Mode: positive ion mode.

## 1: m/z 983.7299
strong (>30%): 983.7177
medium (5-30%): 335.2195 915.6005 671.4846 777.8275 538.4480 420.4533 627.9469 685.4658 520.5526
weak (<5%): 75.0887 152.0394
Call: Tentative composition C58H99N2O10+. Eluted at 429 s.

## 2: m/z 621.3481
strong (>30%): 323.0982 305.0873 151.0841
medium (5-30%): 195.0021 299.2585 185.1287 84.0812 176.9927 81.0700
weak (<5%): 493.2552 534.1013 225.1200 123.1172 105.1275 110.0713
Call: Low-mass fragments fit 84.0812 C5H10N+, 81.0700 C6H9+. Eluted at 271 s.

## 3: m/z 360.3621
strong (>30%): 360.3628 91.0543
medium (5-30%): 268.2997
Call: Cetalkonium, CCCCCCCCCCCCCCCC[N+](C)(C)Cc1ccccc1 or a close isomer (C25H46N, [M]+). Likely class: Benzene and substituted derivatives. Estimated probability 0.94. Eluted at 337 s.
Candidates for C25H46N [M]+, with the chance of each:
Cetalkonium, CCCCCCCCCCCCCCCC[N+](C)(C)Cc1ccccc1 94%
something else 6%
Annotated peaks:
m/z 91.0543 C7H7+
m/z 268.2997 C18H38N+
m/z 360.3628 C25H46N+ (precursor)

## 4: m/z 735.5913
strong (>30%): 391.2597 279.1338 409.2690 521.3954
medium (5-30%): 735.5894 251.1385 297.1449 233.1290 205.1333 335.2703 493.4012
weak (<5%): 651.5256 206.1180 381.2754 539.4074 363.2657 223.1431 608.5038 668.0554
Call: Tentative formulas, best first: C43H79N2O7+ 0.17. Eluted at 419 s.

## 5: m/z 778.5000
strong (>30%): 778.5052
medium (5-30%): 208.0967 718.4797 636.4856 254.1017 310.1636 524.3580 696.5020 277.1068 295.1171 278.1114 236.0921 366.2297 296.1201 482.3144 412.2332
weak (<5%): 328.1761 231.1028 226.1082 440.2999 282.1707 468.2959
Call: Mass differences fit C2H4O2 to 718.4797. Eluted at 362 s.

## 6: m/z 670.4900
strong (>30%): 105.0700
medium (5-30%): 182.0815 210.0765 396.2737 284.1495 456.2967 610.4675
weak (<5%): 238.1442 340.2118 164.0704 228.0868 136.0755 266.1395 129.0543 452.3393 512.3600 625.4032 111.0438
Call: Likely formula C37H67NO9 ([M+H]+, ion C37H68NO9+). Another ion of the same compound would help confirm this. Estimated probability 0.80. Eluted at 365 s.
Annotated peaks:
m/z 105.0700 C8H9+
m/z 164.0704 C9H10NO2+
m/z 182.0815 C9H12NO3+
m/z 210.0765 C10H12NO4+
m/z 238.1442 C13H20NO3+
m/z 284.1495 C14H22NO5+
m/z 340.2118 C18H30NO5+
m/z 396.2737 C22H38NO5+
m/z 456.2967 C24H42NO7+
m/z 610.4675 C35H64NO7+

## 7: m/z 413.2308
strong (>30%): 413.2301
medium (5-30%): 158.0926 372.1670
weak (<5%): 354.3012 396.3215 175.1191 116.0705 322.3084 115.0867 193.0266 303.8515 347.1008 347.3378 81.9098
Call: Low-mass fragments fit 116.0705 C5H10NO2+, 115.0867 C5H11N2O+. Eluted at 304 s.

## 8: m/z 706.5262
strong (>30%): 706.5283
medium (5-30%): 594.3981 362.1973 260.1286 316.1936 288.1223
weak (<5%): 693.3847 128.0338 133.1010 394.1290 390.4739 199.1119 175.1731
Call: Low-mass fragments fit 133.1010 C10H13+, 128.0338 C5H6NO3+. Eluted at 416 s.

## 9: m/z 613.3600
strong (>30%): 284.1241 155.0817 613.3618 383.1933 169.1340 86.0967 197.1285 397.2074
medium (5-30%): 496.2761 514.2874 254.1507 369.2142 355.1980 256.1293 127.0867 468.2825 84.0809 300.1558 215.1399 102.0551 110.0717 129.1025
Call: Low-mass fragments fit 169.1340 C9H17N2O+, 155.0817 C7H11N2O2+, 129.1025 C6H13N2O+, 102.0551 C4H8NO2+, 86.0967 C5H12N+, 84.0809 C5H10N+. Eluted at 134 s.

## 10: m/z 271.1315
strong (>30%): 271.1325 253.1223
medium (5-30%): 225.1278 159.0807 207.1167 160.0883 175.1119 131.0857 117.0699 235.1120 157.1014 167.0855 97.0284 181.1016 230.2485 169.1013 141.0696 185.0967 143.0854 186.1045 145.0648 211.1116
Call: Tentative composition C17H19O3+. Estimated probability 0.63. Eluted at 260 s.
Annotated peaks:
m/z 97.0284 C5H5O2+
m/z 117.0699 C9H9+
m/z 131.0857 C10H11+
m/z 141.0696 C11H9+
m/z 143.0854 C11H11+
m/z 145.0648 C10H9O+
m/z 157.1014 C12H13+
m/z 159.0807 C11H11O+
m/z 160.0883 C11H12O+•
m/z 167.0855 C13H11+
m/z 169.1013 C13H13+
m/z 175.1119 C12H15O+
m/z 181.1016 C14H13+
m/z 185.0967 C13H13O+
m/z 186.1045 C13H14O+•
m/z 207.1167 C16H15+
m/z 211.1116 C15H15O+
m/z 225.1278 C16H17O+
m/z 235.1120 C17H15O+
m/z 253.1223 C17H17O2+
m/z 271.1325 C17H19O3+ (precursor)

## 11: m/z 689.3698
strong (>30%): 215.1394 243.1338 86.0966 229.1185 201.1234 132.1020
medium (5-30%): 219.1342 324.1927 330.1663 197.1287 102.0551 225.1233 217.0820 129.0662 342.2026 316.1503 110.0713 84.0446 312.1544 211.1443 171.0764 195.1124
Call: Low-mass fragments fit 171.0764 C7H11N2O3+, 129.0662 C5H9N2O2+, 110.0713 C5H8N3+, 102.0551 C4H8NO2+, 86.0966 C5H12N+, 84.0446 C4H6NO+. Eluted at 143 s.

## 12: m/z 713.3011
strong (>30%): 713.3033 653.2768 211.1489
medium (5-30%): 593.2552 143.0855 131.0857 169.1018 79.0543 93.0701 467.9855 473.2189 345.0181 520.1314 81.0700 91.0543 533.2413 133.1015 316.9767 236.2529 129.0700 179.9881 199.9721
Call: Low-mass fragments fit 169.1018 C13H13+, 143.0855 C11H11+, 133.1015 C10H13+, 131.0857 C10H11+, 129.0700 C10H9+, 93.0701 C7H9+, 91.0543 C7H7+, 81.0700 C6H9+, 79.0543 C6H7+. Eluted at 288 s.

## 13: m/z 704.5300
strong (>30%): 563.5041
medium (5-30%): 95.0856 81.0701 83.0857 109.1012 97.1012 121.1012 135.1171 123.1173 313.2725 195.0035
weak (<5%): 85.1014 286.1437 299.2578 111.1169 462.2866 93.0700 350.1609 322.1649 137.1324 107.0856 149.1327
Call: Tentative composition C38H74NO10+. The call may need more than this one scan. Estimated probability 0.58. Eluted at 334 s.
Annotated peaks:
m/z 81.0701 C6H9+
m/z 83.0857 C6H11+
m/z 85.1014 C6H13+
m/z 95.0856 C7H11+
m/z 97.1012 C7H13+
m/z 109.1012 C8H13+
m/z 121.1012 C9H13+
m/z 123.1173 C9H15+
m/z 135.1171 C10H15+
m/z 313.2725 C19H37O3+
m/z 563.5041 C36H67O4+

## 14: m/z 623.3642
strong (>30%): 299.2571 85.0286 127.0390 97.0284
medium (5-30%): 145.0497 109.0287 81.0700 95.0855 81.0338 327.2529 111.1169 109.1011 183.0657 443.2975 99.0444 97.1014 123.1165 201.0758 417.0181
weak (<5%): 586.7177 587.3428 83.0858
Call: Tentative composition C30H55O13+. Eluted at 292 s.
Annotated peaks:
m/z 81.0338 C5H5O+
m/z 81.0700 C6H9+
m/z 83.0858 C6H11+
m/z 85.0286 C4H5O2+
m/z 95.0855 C7H11+
m/z 97.0284 C5H5O2+
m/z 97.1014 C7H13+
m/z 99.0444 C5H7O2+
m/z 109.0287 C6H5O2+
m/z 109.1011 C8H13+
m/z 111.1169 C8H15+
m/z 123.1165 C9H15+
m/z 127.0390 C6H7O3+
m/z 145.0497 C6H9O4+
m/z 183.0657 C9H11O4+
m/z 201.0758 C9H13O5+
m/z 299.2571 C18H35O3+
m/z 327.2529 C19H35O4+
m/z 587.3428 C30H51O11+

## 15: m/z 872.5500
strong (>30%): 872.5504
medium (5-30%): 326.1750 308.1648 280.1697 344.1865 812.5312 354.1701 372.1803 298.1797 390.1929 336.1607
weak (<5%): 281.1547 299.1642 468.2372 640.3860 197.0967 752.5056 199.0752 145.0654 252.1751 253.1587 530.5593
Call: Mass differences fit C2H4O2 to 812.5312. Eluted at 364 s.

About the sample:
Source: Bacillus subtilis
MS platform: Q Exactive
Sample: medium: LB
Dataset: Bacilus subtilis fungus interaction II
Repository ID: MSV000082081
